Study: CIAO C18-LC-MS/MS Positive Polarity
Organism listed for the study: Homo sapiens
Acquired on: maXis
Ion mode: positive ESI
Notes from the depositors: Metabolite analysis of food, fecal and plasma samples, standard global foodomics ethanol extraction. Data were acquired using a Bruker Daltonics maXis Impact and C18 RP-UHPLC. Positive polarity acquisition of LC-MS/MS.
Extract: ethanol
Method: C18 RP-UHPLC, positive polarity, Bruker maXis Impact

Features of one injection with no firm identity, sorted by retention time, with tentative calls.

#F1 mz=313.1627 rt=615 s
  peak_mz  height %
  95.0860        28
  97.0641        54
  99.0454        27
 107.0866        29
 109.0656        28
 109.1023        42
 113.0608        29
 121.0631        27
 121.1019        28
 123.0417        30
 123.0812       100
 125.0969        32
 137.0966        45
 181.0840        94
Best ion formula, uncertain: C14H26NaO6+. The call may need more than this one scan. (p = 0.64).
Fragment ions: 95.0860 C7H11+ | 97.0641 C6H9O+ | 99.0454 C5H7O2+ | 107.0866 C8H11+ | 109.0656 C7H9O+ | 109.1023 C8H13+ | 113.0608 C6H9O2+ | 121.0631 C6H10NaO+ (C8H16O5 lost) | 121.1019 C9H13+ (C5H13NaO6 lost) | 125.0969 C8H13O+ (C6H13NaO5 lost) | 137.0966 C9H13O+ (C5H13NaO5 lost)

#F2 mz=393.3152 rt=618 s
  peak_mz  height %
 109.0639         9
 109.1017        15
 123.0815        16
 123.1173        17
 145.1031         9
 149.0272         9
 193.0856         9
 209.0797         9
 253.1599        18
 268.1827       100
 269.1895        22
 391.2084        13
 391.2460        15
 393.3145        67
Best ion formula, uncertain: C28H41O+. (p = 0.59).
Fragment ions: 109.1017 C8H13+ | 123.1173 C9H15+ | 253.1599 C18H21O+ (C10H20 lost) | 268.1827 C19H24O+• | 269.1895 C19H25O+ (C9H16 lost) | 393.3145 precursor
Possible structures (probability): C=c1ccc(O)cc1=CC=C1CCCC2(C)C1CCC2C(C)C=CC(C)C(C)C as [M+H]+ (0.04) | CC#CCC(C)=CCCC(C)=CCCC(C)=CCCC(C)=CCCc1ccoc1 as [M+H]+ (0.04) | Biemnasterol, C=C(C)C(C)C=CC(C)C1CCC2C3=CC(O)C4(O)CC(O)CCC4(C)C3CCC21C as [M+H-2H2O]+ (0.03) | not listed (0.89)

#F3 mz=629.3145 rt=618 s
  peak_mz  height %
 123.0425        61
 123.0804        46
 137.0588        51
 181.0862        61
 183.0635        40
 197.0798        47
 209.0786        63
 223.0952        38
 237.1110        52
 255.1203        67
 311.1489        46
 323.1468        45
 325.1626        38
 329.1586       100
Ranked ion formulas (unconfirmed): C29H50NaO13+ (score 0.14, explains 100%).

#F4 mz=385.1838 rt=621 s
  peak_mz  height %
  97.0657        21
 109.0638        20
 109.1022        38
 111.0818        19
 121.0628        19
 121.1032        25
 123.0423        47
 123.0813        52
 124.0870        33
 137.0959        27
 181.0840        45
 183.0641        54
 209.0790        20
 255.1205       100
Ranked ion formulas (unconfirmed): C17H30NaO8+ (score 0.18, explains 92%). Low-mass fragments fit 124.0870 C6H10N3+, 111.0818 C7H11O+, 109.1022 C8H13+, 97.0657 C6H9O+.

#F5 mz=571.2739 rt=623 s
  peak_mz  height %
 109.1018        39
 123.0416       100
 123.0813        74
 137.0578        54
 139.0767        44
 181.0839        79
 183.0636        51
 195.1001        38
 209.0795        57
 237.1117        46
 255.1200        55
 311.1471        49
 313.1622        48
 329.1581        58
Ranked ion formulas (unconfirmed): C26H44NaO12+ (score 0.10, explains 100%). Low-mass fragments fit 109.1018 C8H13+.

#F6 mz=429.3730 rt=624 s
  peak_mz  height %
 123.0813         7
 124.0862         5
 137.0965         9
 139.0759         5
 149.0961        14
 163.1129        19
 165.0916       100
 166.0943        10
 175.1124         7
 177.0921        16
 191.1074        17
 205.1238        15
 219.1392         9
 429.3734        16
Best ion formula, uncertain: C29H49O2+. (p = 0.58).
Fragment ions: 137.0965 C9H13O+ | 139.0759 C8H11O2+ | 149.0961 C10H13O+ | 163.1129 C11H15O+ | 165.0916 C10H13O2+ | 175.1124 C12H15O+ | 177.0921 C11H13O2+ | 191.1074 C12H15O2+ | 205.1238 C13H17O2+ | 219.1392 C14H19O2+ | 429.3734 precursor
Possible structures (probability): Cc1c(C)c2c(c(C)c1O)C=CC(C)(CCCC(C)CCCC(C)CCCC(C)C)O2 as [M+H]+ (0.30) | Tocopherylquinone, CC1=C(C)C(=O)C(CCC(C)(O)CCCC(C)CCCC(C)CCCC(C)C)=C(C)C1=O as [M+H-H2O]+ (0.07) | not listed (0.63)

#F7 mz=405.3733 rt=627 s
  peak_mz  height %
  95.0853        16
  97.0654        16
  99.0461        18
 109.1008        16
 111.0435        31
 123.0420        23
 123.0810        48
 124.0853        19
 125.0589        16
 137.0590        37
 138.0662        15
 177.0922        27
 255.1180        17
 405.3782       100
Low-mass fragments fit 138.0662 C6H8N3O+, 95.0853 C7H11+.

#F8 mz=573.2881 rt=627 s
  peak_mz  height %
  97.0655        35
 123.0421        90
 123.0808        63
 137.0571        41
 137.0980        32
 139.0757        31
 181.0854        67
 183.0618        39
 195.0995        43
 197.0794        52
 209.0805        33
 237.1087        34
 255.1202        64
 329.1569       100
Unknown.

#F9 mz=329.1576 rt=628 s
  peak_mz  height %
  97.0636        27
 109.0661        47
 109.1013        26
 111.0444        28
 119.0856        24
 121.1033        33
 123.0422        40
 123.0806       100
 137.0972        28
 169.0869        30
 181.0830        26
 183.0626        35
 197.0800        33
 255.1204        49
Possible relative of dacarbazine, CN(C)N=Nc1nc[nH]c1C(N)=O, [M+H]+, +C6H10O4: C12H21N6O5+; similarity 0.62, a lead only. Ranked ion formulas (unconfirmed): C14H26NaO7+ (score 0.14, explains 91%). Low-mass fragments fit 137.0972 C9H13O+, 119.0856 C9H11+, 109.1013 C8H13+, 109.0661 C7H9O+.

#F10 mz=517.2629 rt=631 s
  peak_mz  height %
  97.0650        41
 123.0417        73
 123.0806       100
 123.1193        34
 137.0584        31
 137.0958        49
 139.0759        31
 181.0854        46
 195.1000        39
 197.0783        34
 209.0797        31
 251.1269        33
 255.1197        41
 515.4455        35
Ranked ion formulas (unconfirmed): C23H42NaO11+ (score 0.08, explains 78%).

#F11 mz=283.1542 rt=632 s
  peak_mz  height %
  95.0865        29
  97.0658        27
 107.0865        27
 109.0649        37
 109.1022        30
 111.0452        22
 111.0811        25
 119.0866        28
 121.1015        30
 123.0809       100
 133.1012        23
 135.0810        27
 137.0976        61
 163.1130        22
[M+H]+ of C15H22O5, probably artemisinin, CC1CCC2C(C)C(=O)OC3OC4(C)CCC1C32OO4. (p = 0.71).
Fragment ions: 95.0865 C7H11+ (C8H12O5 lost) | 97.0658 C6H9O+ (C9H14O4 lost) | 107.0865 C8H11+ (C7H12O5 lost) | 109.0649 C7H9O+ (C8H14O4 lost) | 109.1022 C8H13+ (C7H10O5 lost) | 111.0452 C6H7O2+ (C9H16O3 lost) | 111.0811 C7H11O+ (C8H12O4 lost) | 119.0866 C9H11+ (C6H12O5 lost) | 121.1015 C9H13+ (C6H10O5 lost) | 133.1012 C10H13+ (C5H10O5 lost) | 135.0810 C9H11O+ (C6H12O4 lost) | 137.0976 C9H13O+ (C6H10O4 lost) | 163.1130 C11H15O+ (C4H8O4 lost)
Possible structures for C15H22O5 [M+H]+ (probability): artemisinin, CC1CCC2C(C)C(=O)OC3OC4(C)CCC1C32OO4 (0.71) | CC1CCC2CC(=O)OC3(C)OC4(C)CCC1C23OO4 (0.05) | CC1CCC23OOC(C)(O2)C2OC3(C1)C(C)C(=O)C2C (0.04) | CC1COC2OC3(C)CCC4C(C)C(=O)CC1C24OO3 (0.03) | not listed (0.17)

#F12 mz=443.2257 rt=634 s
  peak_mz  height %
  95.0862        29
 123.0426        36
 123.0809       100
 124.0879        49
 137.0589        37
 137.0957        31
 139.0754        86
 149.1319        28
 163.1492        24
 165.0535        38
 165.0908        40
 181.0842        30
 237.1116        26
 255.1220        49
Best ion formula, uncertain: C20H36NaO9+. A better scan would help confirm this. (p = 0.53).
Fragment ions: 95.0862 C7H11+ | 137.0957 C9H13O+ | 139.0754 C8H11O2+ | 149.1319 C11H17+ | 163.1492 C12H19+ | 165.0535 C7H10NaO3+ | 165.0908 C10H13O2+

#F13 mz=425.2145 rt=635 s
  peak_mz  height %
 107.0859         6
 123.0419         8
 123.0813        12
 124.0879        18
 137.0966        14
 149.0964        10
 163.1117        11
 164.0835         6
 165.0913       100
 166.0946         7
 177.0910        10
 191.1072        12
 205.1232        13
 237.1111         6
Best ion formula, uncertain: C20H34NaO8+. The call may need more than this one scan. (p = 0.64).
Fragment ions: 107.0859 C8H11+ | 137.0966 C9H13O+ | 149.0964 C10H13O+ | 163.1117 C11H15O+ | 165.0913 C10H13O2+ | 177.0910 C11H13O2+ | 191.1072 C12H15O2+ | 205.1232 C13H17O2+

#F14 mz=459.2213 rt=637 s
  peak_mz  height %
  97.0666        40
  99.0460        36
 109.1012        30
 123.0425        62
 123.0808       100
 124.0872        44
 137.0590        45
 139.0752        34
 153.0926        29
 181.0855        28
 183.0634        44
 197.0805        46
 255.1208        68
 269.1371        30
Low-mass fragments fit 153.0926 C9H13O2+, 109.1012 C8H13+.

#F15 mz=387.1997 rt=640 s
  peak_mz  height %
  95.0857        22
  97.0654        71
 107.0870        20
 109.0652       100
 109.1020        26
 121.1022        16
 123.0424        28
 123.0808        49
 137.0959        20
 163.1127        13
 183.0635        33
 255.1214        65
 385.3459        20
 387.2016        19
Low-mass fragments fit 121.1022 C9H13+, 109.1020 C8H13+, 107.0870 C8H11+, 95.0857 C7H11+.

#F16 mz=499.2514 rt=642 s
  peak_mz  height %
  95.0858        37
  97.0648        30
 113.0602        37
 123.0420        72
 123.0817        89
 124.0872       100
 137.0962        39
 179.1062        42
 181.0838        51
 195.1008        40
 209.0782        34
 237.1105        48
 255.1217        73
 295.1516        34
Best ion formula, uncertain: C23H40NaO10+. (p = 0.56).
Fragment ions: 95.0858 C7H11+ | 97.0648 C6H9O+ | 113.0602 C6H9O2+ | 137.0962 C9H13O+ | 195.1008 C9H16NaO3+ | 295.1516 C14H24NaO5+

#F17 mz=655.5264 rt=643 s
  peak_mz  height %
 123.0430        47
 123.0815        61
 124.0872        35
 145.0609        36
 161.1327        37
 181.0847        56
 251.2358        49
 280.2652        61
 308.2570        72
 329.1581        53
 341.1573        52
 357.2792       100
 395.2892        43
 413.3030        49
C37H71N2O7+; most likely C37H70N2O7 as [M+H]+. No structure assigned. (p = 0.75).
Fragment ions: 145.0609 C5H9N2O3+ | 161.1327 C12H17+ | 280.2652 C18H34NO+ | 357.2792 C24H37O2+ | 413.3030 C22H41N2O5+
Possible structures for C37H70N2O7 [M+H]+ (probability): CC(C)CCCCCCCCCCCC(=O)OC(CCCCCCCCCCCC(C)C)CC(=O)NCC(=O)NC(CO)C(=O)O (0.38) | NAGlySer 15:0/17:0, CCCCCCCCCCCCCCC(=O)OC(CCCCCCCC)CCCCCCCC(=O)NCC(=O)NC(CO)C(=O)O (0.09) | CCCC(C)CCCCCCCCCC(CC(=O)NCC(=O)NC(CO)C(=O)O)OC(=O)CCCCCCCCCCCC(C)C (0.05) | not listed (0.48)

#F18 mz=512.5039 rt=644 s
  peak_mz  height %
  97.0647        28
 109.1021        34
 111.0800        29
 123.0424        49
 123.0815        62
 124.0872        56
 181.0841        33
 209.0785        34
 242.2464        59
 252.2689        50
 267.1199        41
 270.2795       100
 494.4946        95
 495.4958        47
Ion formula C32H66NO3+; adduct and structure open.

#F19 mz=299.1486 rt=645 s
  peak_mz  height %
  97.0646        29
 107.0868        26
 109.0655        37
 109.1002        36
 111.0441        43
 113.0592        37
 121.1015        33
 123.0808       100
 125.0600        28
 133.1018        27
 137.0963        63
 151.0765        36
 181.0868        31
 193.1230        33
Best ion formula, uncertain: C15H23O6+. (p = 0.75).
Fragment ions: 97.0646 C6H9O+ | 107.0868 C8H11+ (C7H12O6 lost) | 109.0655 C7H9O+ (C8H14O5 lost) | 111.0441 C6H7O2+ (C9H16O4 lost) | 113.0592 C6H9O2+ (C9H14O4 lost) | 121.1015 C9H13+ (C6H10O6 lost) | 125.0600 C7H9O2+ (C8H14O4 lost) | 133.1018 C10H13+ (C5H10O6 lost) | 137.0963 C9H13O+ (C6H10O5 lost) | 151.0765 C9H11O2+ (C6H12O4 lost) | 193.1230 C12H17O2+ (C3H6O4 lost)

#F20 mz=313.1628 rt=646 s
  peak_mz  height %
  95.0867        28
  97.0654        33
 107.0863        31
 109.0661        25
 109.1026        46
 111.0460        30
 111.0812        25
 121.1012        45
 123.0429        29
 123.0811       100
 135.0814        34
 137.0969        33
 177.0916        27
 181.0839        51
Best ion formula, uncertain: C16H25O6+. The call may need more than this one scan. (p = 0.62).
Fragment ions: 95.0867 C7H11+ | 97.0654 C6H9O+ | 107.0863 C8H11+ | 109.0661 C7H9O+ | 109.1026 C8H13+ | 111.0812 C7H11O+ | 121.1012 C9H13+ (C7H12O6 lost) | 135.0814 C9H11O+ (C7H14O5 lost) | 137.0969 C9H13O+ (C7H12O5 lost) | 177.0916 C11H13O2+ (C5H12O4 lost)

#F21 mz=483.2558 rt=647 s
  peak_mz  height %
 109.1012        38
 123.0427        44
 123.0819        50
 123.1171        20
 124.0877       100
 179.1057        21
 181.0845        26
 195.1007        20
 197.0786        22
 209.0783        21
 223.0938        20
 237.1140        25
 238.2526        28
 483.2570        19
Ranked ion formulas (unconfirmed): C23H40NaO9+ (score 0.09, explains 91%). Low-mass fragments fit 123.1171 C9H15+, 109.1012 C8H13+.

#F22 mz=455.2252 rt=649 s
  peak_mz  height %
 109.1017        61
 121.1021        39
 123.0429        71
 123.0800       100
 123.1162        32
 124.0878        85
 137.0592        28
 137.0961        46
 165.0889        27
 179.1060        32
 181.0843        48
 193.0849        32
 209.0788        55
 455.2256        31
Best ion formula, uncertain: C21H36NaO9+. The call may need more than this one scan. (p = 0.61).
Fragment ions: 109.1017 C8H13+ | 121.1021 C9H13+ | 123.1162 C9H15+ | 137.0961 C9H13O+ | 165.0889 C8H14NaO2+ | 179.1060 C9H16NaO2+ | 193.0849 C9H14NaO3+ | 455.2256 precursor

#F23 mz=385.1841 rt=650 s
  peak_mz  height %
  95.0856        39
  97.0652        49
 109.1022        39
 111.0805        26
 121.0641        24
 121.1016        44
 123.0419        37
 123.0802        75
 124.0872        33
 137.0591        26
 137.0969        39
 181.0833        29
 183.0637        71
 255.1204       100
Low-mass fragments fit 121.1016 C9H13+, 109.1022 C8H13+, 95.0856 C7H11+.

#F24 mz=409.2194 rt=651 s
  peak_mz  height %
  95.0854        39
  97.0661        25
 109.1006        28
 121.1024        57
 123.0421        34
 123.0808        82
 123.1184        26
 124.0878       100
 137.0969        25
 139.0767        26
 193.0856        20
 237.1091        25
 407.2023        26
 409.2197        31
Ranked ion formulas (unconfirmed): C20H34NaO7+ (score 0.15, explains 91%). Low-mass fragments fit 123.1184 C9H15+, 121.1024 C9H13+, 97.0661 C6H9O+, 95.0854 C7H11+.

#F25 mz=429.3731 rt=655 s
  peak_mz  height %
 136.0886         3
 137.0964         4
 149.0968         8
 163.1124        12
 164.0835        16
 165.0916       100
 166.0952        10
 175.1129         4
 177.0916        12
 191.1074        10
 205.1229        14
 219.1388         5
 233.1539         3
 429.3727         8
C29H49O2+; most likely C29H48O2 as [M+H]+. No structure assigned. Class: Prenol lipids. (p = 0.74).
Fragment ions: 137.0964 C9H13O+ | 149.0968 C10H13O+ | 163.1124 C11H15O+ | 164.0835 C10H12O2+• | 165.0916 C10H13O2+ | 177.0916 C11H13O2+ | 191.1074 C12H15O2+ | 205.1229 C13H17O2+ | 219.1388 C14H19O2+ | 429.3727 precursor
Possible structures for C29H48O2 [M+H]+ (probability): C=C(C)CCCC(C)CCCC(C)CCCC1(C)CCc2c(C)c(O)c(C)c(C)c2O1 (0.30) | C=C(C)C(CCC(C)CCCC(C)C)CCC1(C)CCc2c(C)c(O)c(C)c(C)c2O1 (0.03) | not listed (0.67)

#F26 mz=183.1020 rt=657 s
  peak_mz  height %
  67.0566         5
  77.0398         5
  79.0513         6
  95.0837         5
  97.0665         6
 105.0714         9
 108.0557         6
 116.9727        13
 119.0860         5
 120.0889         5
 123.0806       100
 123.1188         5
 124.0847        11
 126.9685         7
Best ion formula, uncertain: C10H15O3+. The call may need more than this one scan. (p = 0.84).
Fragment ions: 77.0398 C6H5+ (C4H10O3 lost) | 105.0714 C8H9+ (C2H6O3 lost) | 119.0860 C9H11+ (CH2O2 + H2O lost)

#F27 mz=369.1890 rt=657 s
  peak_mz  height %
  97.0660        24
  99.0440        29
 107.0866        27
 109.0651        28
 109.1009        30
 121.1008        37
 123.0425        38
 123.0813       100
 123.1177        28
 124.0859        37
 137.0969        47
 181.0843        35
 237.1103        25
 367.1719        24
Best ion formula, uncertain: C17H30NaO7+. This ion alone may not settle the call. (p = 0.76).
Fragment ions: 97.0660 C6H9O+ | 99.0440 C5H7O2+ | 107.0866 C8H11+ | 109.0651 C7H9O+ | 109.1009 C8H13+ | 121.1008 C9H13+ | 123.1177 C9H15+ | 137.0969 C9H13O+

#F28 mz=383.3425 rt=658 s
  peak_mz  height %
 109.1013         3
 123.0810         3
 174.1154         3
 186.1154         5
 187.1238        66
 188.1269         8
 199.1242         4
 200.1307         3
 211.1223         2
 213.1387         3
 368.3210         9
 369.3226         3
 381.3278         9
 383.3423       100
Best ion formula, uncertain: C26H43N2+. (p = 0.84).
Fragment ions: 187.1238 C12H15N2+ (C14H28 lost) | 199.1242 C13H15N2+ (C13H28 lost) | 213.1387 C14H17N2+ (C12H26 lost) | 368.3210 C25H40N2+• | 383.3423 precursor

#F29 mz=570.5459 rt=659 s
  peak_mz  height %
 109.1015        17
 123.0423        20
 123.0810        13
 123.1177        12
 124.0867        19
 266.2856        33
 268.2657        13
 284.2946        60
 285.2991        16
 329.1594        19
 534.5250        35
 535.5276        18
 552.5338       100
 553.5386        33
Probably Cer 35:0;O3, C35H71NO4, as [M+H]+. (p = 0.75).
Fragment ions: 109.1015 C8H13+ | 123.1177 C9H15+ | 266.2856 C18H36N+ | 268.2657 C17H34NO+ | 284.2946 C18H38NO+ | 534.5250 C35H68NO2+ (2 H2O lost) | 552.5338 C35H70NO3+ (H2O lost)
